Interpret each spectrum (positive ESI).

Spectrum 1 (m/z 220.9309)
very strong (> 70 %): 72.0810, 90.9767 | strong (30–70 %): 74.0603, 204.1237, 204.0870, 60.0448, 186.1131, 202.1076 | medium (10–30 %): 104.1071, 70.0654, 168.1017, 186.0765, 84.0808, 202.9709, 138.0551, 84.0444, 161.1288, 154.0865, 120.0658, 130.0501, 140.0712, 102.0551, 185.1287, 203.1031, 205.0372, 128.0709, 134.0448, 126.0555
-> No formula scored well. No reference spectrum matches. Elutes at 13 s.

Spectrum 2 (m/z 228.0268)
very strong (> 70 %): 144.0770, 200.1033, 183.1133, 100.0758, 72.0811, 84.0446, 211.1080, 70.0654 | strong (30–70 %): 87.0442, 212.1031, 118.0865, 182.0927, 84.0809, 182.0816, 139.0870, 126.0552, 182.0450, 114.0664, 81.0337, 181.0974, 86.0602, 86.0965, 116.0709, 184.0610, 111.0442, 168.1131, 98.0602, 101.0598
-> The ion is C7H11KNO5+. This ion alone may not settle the call. Elutes at 21 s.

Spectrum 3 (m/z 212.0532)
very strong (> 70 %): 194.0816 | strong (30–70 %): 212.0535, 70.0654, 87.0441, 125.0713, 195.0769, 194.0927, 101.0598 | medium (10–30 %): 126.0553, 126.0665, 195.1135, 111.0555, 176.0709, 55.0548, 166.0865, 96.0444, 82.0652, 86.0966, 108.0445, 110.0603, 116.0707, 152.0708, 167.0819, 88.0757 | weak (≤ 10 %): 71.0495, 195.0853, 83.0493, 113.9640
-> The ion is C7H11NNaO5+. This ion alone may not settle the call. Elutes at 21 s.

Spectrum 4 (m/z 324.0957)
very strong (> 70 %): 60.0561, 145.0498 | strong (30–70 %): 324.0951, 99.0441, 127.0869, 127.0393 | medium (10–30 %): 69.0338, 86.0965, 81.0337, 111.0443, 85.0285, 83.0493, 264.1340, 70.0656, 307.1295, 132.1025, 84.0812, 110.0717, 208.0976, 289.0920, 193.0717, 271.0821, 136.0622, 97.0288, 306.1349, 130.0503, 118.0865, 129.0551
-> By mass alone: 145.0498 C6H9O4+, 136.0622 C5H6N5+, 132.1025 C6H14NO2+, 130.0503 C5H8NO3+, 129.0551 C6H9O3+, 127.0869 C6H11N2O+, 127.0393 C6H7O3+, 118.0865 C5H12NO2+, 111.0443 C6H7O2+, 110.0717 C5H8N3+, 99.0441 C5H7O2+, 97.0288 C5H5O2+, 86.0965 C5H12N+, 85.0285 C4H5O2+, 84.0812 C5H10N+, 83.0493 C5H7O+, 81.0337 C5H5O+, 70.0656 C4H8N+, 69.0338 C4H5O+. Tentative formulas, best first: C10H19N3O7P+ (score 0.30, explains 84%). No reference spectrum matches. Elutes at 22 s.

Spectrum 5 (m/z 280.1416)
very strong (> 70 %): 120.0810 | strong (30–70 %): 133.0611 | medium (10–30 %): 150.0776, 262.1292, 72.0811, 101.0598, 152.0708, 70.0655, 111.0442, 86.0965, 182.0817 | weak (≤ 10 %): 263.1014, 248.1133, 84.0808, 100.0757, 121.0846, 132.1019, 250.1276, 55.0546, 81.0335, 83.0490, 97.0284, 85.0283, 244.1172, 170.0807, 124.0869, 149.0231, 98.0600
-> By mass alone: 150.0776 C6H8N5+, 132.1019 C6H14NO2+, 124.0869 C6H10N3+, 120.0810 C8H10N+, 101.0598 C5H9O2+, 100.0757 C5H10NO+, 98.0600 C5H8NO+, 86.0965 C5H12N+, 85.0283 C4H5O2+, 84.0808 C5H10N+, 83.0490 C5H7O+, 81.0335 C5H5O+, 72.0811 C4H10N+, 70.0655 C4H8N+, 55.0546 C4H7+. No formula scored well. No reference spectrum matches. Elutes at 23 s.

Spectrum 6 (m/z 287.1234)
very strong (> 70 %): 211.1080 [C10H15N2O3+ loss of C2H4O3], 269.1133 [C12H17N2O5+ loss of H2O] | strong (30–70 %): 70.0654 [C4H8N+], 140.0710 [C7H10NO2+ loss of C5H9NO4] | medium (10–30 %): 241.1183 [C11H17N2O4+ loss of CH2O2], 187.1081 [C8H15N2O3+ loss of C4H4O3], 175.1192, 252.0865 [C12H14NO5+ loss of H2O + NH3], 210.0764 [C10H12NO4+ loss of C2H7NO2], 197.0926 [C9H13N2O3+ loss of C3H6O3], 142.0866 [C7H12NO2+ loss of C5H7NO4], 212.1116, 270.1167 | weak (≤ 10 %): 227.1024 [C10H15N2O4+ loss of C2H4O2], 72.0811 [C4H10N+], 101.0598 [C5H9O2+ loss of C7H10N2O4], 114.0551 [C5H8NO2+ loss of C7H11NO4], 271.1768, 86.0965 [C5H12N+], 60.0561, 56.0499 [C3H6N+], 182.0816 [C9H12NO3+ loss of C3H7NO3], 183.1133 [C9H15N2O2+ loss of C3H4O4], 287.1239 [precursor], 82.0653 [C5H8N+], 224.0918 [C11H14NO4+ loss of CH5NO2], 112.0760 [C6H10NO+ loss of C6H9NO5], 234.0760 [C12H12NO4+ loss of 2 H2O + NH3]
-> Likely formula C12H18N2O6 ([M+H]+, ion C12H19N2O6+). (p = 0.79). Elutes at 23 s.

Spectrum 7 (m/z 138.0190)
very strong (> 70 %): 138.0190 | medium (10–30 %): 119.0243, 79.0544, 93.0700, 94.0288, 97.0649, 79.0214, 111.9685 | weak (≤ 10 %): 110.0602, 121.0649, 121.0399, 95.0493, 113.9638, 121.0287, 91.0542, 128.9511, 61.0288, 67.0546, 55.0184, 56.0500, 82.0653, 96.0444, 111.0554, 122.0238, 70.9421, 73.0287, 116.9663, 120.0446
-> Mass differences fit CO2 to 94.0288. By mass alone: 94.0288 C5H4NO+, 73.0287 C3H5O2+, 61.0288 C2H5O2+, 55.0184 C3H3O+. No formula scored well. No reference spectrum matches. Elutes at 31 s.

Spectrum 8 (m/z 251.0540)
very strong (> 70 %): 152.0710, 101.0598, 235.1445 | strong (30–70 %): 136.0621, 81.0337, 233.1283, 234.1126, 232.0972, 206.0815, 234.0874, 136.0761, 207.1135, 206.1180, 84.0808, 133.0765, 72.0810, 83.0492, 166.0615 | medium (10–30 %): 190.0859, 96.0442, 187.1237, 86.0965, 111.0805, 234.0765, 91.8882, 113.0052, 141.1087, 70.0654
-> Tentative composition C8H12KN4O3+. This ion alone may not settle the call. Elutes at 39 s.
